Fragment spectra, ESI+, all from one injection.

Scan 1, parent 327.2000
- > 50 %: 89.0597 [C4H9O2+ from *CCOCCO] 133.0858 [C6H13O3+ from *CCOCCOCCO]
- 15–50 %: 73.0285 [C3H5O2+]
- 4–15 %: 87.0440 [C4H7O2+] 177.1121 [C8H17O4+ from *CCOCCOCCOCCO] 283.1744 [C12H27O7+ (C2H4O lost)] 327.2013 [precursor]
Result: Likely heptaethylene glycol, OCCOCCOCCOCCOCCOCCOCCO (C14H30O8, [M+H]+). RT = 2.5 min.
Candidates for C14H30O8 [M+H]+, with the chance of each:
heptaethylene glycol, OCCOCCOCCOCCOCCOCCOCCO (0.74)
none of these (0.26)

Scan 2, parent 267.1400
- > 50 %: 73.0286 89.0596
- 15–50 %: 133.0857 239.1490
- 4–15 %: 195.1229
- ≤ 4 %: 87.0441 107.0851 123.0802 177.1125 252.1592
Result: Small ions: 89.0596 C4H9O2+, 73.0286 C3H5O2+. No confident formula. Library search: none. RT = 2.5 min

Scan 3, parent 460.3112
- > 50 %: 89.0597 [C4H9O2+] 133.0860 [C6H13O3+]
- 15–50 %: 73.0286 [C3H5O2+] 177.1117 [C8H17O4+]
- 4–15 %: 72.0811 86.0966 87.0441 [C4H7O2+] 120.0801
- ≤ 4 %: 59.0496 70.0655 103.0752 131.0700 134.0898 147.1021
Result: Likely formula C20H42O10 ([M+NH4]+, ion C20H46NO10+). Likely class: Organooxygen compounds. RT = 2.2 min.
Candidates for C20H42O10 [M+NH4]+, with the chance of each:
PEG-10EO, CCOCCOCCOCCOCCOCCOCCOCCOCCOCCO (0.30)
OCCOCCOCCOCCOCCCCOCCOCCOCCOCCO (0.28)
none of these (0.42)

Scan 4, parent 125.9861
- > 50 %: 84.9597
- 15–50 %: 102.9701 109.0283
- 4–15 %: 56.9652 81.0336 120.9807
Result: Reads as calcium adduct ion (CaC3H4NO2+). RT = 2.7 min

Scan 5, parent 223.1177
- > 50 %: 73.0287 [C3H5O2+]
- 15–50 %: 89.0597 [C4H9O2+] 133.0859 [C6H13O3+ (C3H6O3 lost)] 155.9749
- 4–15 %: 113.9636 131.9742 141.9588 156.9826 159.9694 163.1118 177.9570 195.1231 [C8H19O5+ (CO lost)] 199.9966 200.9727
Result: Tentatively 2-[2-[2-(2-hydroxyethoxy)ethoxy]ethoxy]ethyl formate, O=COCCOCCOCCOCCO (C9H18O6, [M+H]+). Likely class: Carboxylic acids and derivatives. RT = 2.2 min.
Candidates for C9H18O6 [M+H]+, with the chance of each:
2-[2-[2-(2-hydroxyethoxy)ethoxy]ethoxy]ethyl formate, O=COCCOCCOCCOCCO (0.50)
none of these (0.50)

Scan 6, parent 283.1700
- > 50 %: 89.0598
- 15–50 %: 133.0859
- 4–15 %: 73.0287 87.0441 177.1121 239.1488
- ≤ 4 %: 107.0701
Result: Small ions: 133.0859 C6H13O3+, 89.0598 C4H9O2+, 87.0441 C4H7O2+, 73.0287 C3H5O2+. No confident formula. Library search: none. RT = 2.5 min

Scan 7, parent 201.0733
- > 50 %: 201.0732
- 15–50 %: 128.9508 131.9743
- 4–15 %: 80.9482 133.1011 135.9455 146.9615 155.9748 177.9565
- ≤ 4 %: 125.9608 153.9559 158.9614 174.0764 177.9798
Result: Reads as inorganic or metal-containing ion. RT = 2.3 min

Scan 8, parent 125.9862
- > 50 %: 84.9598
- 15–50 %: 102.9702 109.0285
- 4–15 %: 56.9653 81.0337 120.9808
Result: Reads as calcium adduct ion (CaC3H4NO2+). RT = 2.4 min

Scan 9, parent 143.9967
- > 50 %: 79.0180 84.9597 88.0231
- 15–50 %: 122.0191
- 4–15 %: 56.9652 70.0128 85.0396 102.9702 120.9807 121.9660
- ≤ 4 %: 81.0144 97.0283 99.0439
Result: Small ions: 79.0180 C5H3O+. No confident formula. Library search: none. RT = 2.7 min

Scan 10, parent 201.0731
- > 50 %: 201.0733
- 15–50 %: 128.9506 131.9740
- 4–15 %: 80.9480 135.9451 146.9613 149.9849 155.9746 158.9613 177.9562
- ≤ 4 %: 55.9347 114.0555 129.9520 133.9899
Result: Reads as inorganic or metal-containing ion. RT = 2.5 min

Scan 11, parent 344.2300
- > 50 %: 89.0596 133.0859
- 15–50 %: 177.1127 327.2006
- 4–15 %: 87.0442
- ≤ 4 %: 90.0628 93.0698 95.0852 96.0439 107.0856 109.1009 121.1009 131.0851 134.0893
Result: Small ions: 133.0859 C6H13O3+, 89.0596 C4H9O2+, 87.0442 C4H7O2+. No confident formula. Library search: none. RT = 2.7 min

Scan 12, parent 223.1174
- > 50 %: 73.0286 [C3H5O2+]
- 15–50 %: 89.0597 [C4H9O2+]
- 4–15 %: 113.9635 131.9741 133.0858 [C6H13O3+ (C3H6O3 lost)] 141.9586 155.9745 156.9828 159.9690 177.9563 195.1225 [C8H19O5+ (CO lost)] 199.9971 200.9724
- ≤ 4 %: 174.9932
Result: Tentatively 2-[2-[2-(2-hydroxyethoxy)ethoxy]ethoxy]ethyl formate, O=COCCOCCOCCOCCO (C9H18O6, [M+H]+). RT = 2.8 min.
Candidates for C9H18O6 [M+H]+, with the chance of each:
2-[2-[2-(2-hydroxyethoxy)ethoxy]ethoxy]ethyl formate, O=COCCOCCOCCOCCO (0.51)
none of these (0.49)

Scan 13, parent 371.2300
- > 50 %: 89.0596 [C4H9O2+] 133.0858 [C6H13O3+]
- 15–50 %: 73.0287 [C3H5O2+]
- 4–15 %: 87.0442 [C4H7O2+] 177.1119 [C8H17O4+] 327.2013 [C14H31O8+ (C2H4O lost)]
- ≤ 4 %: 80.9478
Result: Likely Octaethylene glycol, OCCOCCOCCOCCOCCOCCOCCOCCO or a close isomer (C16H34O9, [M+H]+). RT = 2.7 min.
Candidates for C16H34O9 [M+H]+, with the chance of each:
Octaethylene glycol, OCCOCCOCCOCCOCCOCCOCCOCCO (0.46)
none of these (0.54)

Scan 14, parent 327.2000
- > 50 %: 89.0597 [C4H9O2+ from *CCOCCO] 133.0859 [C6H13O3+ from *CCOCCOCCO]
- 4–15 %: 73.0286 [C3H5O2+] 87.0440 [C4H7O2+] 177.1120 [C8H17O4+ from *CCOCCOCCOCCO] 283.1752 [C12H27O7+ (C2H4O lost)] 327.2016 [precursor]
- ≤ 4 %: 80.9480
Result: Likely heptaethylene glycol, OCCOCCOCCOCCOCCOCCOCCO (C14H30O8, [M+H]+). Likely class: Organooxygen compounds. RT = 2.7 min.
Candidates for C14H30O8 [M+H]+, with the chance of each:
heptaethylene glycol, OCCOCCOCCOCCOCCOCCOCCO (0.74)
none of these (0.26)

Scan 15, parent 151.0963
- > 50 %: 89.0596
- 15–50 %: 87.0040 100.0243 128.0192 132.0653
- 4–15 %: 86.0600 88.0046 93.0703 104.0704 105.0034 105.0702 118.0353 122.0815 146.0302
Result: Tentatively Triethylene glycol, OCCOCCOCCO (C6H14O4, [M+H]+). Much of the strong signal is not assigned to this ion. RT = 2.7 min

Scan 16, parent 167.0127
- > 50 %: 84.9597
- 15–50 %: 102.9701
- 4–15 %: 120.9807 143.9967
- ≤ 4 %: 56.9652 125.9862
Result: Reads as inorganic or metal-containing ion. RT = 2.6 min

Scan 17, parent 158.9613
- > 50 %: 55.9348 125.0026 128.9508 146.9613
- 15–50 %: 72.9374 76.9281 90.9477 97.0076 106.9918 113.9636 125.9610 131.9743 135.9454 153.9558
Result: Reads as inorganic or metal-containing ion. RT = 2.2 min

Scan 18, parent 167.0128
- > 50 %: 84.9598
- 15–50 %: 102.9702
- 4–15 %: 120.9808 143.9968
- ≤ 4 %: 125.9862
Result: Reads as inorganic or metal-containing ion. RT = 2.2 min

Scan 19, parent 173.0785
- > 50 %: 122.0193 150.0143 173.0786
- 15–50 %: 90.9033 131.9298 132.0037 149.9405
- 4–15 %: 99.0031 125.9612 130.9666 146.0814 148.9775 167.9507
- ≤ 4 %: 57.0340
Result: Ion formula probably C6H14NaO4+. A better scan would help confirm this. Much of the strong signal is not assigned to this ion. RT = 2.2 min

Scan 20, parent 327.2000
- > 50 %: 89.0597 [C4H9O2+ from *CCOCCO] 133.0859 [C6H13O3+ from *CCOCCOCCO]
- 4–15 %: 73.0287 [C3H5O2+] 87.0440 [C4H7O2+] 126.0220 140.0377 177.1122 [C8H17O4+ from *CCOCCOCCOCCO] 283.1752 [C12H27O7+ (C2H4O lost)] 292.1573
- ≤ 4 %: 327.2002 [precursor]
Result: Likely heptaethylene glycol, OCCOCCOCCOCCOCCOCCOCCO (C14H30O8, [M+H]+). Likely class: Organooxygen compounds. RT = 2.1 min.
Candidates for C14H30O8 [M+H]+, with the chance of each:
heptaethylene glycol, OCCOCCOCCOCCOCCOCCOCCO (0.73)
none of these (0.27)

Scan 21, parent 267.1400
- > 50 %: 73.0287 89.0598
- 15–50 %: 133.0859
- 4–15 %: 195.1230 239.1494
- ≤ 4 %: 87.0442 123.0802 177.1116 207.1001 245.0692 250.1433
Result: Small ions: 89.0598 C4H9O2+, 73.0287 C3H5O2+. No confident formula. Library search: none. RT = 2.3 min

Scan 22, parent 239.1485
- > 50 %: 89.0596 [C4H9O2+ from *CCOCCO]
- 15–50 %: 133.0858 [C6H13O3+ from *CCOCCOCCO]
- 4–15 %: 73.0286 [C3H5O2+] 177.1119 [C8H17O4+ from *CCOCCOCCOCCO] 195.1227 [C8H19O5+ (C2H4O lost)] 239.1474 [precursor]
- ≤ 4 %: 87.0440 90.0632 107.0703 151.0967 175.0267 193.0358 216.2039 230.2011
Result: Likely pentaethylene glycol, OCCOCCOCCOCCOCCO (C10H22O6, [M+H]+). Likely class: Organooxygen compounds. RT = 2.6 min.
Candidates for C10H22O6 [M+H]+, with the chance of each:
pentaethylene glycol, OCCOCCOCCOCCOCCO (0.87)
none of these (0.13)

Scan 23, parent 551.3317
- > 50 %: 182.0810 [C9H12NO3+] 533.3219 [C29H45N2O7+ (H2O lost)] 551.3340 [precursor]
- 15–50 %: 252.1587 [C14H22NO3+] 282.1695 [C15H24NO4+]
- 4–15 %: 86.0963 [C5H12N+] 89.0594 104.1067 [C5H14NO+] 184.0737 184.0963 [C9H14NO3+] 236.1277 [C13H18NO3+] 237.1351 [C13H19NO3+•] 264.1607 [C15H22NO3+] 534.3259
Result: Likely formula C29H46N2O8 ([M+H]+, ion C29H47N2O8+). RT = 2.6 min

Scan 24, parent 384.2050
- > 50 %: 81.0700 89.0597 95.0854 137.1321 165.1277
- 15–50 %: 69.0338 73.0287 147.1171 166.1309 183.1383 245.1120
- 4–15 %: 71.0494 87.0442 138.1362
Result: Small ions: 165.1277 C11H17O+, 147.1171 C11H15+, 137.1321 C10H17+, 95.0854 C7H11+, 89.0597 C4H9O2+, 87.0442 C4H7O2+, 81.0700 C6H9+, 73.0287 C3H5O2+, 71.0494 C4H7O+, 69.0338 C4H5O+. Formula candidates: C16H34NO7S+, score 0.33. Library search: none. RT = 2.4 min

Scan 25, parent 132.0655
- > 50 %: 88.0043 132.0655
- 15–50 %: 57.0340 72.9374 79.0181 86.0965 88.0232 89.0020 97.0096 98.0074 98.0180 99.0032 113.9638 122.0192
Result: Ion formula probably C5H10NO3+. This spectrum alone may not be enough to confirm it. Much of the strong signal is not assigned to this ion. RT = 2.4 min

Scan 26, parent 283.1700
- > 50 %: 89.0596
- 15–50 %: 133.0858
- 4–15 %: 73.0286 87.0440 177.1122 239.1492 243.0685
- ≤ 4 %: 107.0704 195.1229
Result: Small ions: 89.0596 C4H9O2+, 87.0440 C4H7O2+, 73.0286 C3H5O2+. No confident formula. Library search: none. RT = 2.7 min

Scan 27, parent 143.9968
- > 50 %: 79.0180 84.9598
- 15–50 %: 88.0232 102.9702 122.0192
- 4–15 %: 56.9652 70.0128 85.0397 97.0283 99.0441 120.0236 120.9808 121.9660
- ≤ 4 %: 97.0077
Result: Small ions: 79.0180 C5H3O+. No confident formula. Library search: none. RT = 2.3 min

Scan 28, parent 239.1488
- > 50 %: 89.0597 [C4H9O2+ from *CCOCCO]
- 15–50 %: 133.0859 [C6H13O3+ from *CCOCCOCCO]
- 4–15 %: 73.0286 [C3H5O2+] 87.0441 [C4H7O2+] 107.0701 [C4H11O3+ from *OCCOCCO] 195.1228 [C8H19O5+ (C2H4O lost)] 239.1476 [precursor]
- ≤ 4 %: 109.0647 123.0805 151.0970 177.1123 193.1222 223.1176
Result: Likely pentaethylene glycol, OCCOCCOCCOCCOCCO (C10H22O6, [M+H]+). Likely class: Organooxygen compounds. RT = 2.5 min.
Candidates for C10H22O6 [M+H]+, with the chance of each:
pentaethylene glycol, OCCOCCOCCOCCOCCO (0.88)
none of these (0.12)

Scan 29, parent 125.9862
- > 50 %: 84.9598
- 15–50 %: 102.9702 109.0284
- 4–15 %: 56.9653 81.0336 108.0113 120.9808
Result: Reads as calcium adduct ion (CaC3H4NO2+). RT = 2.2 min

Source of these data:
Source given for the study: environmental samples
Instrument: Q Exactive
Preparation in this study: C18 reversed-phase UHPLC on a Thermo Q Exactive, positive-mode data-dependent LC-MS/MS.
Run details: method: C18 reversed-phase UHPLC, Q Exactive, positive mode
Dataset: EMP 500 Metabolomics
Repository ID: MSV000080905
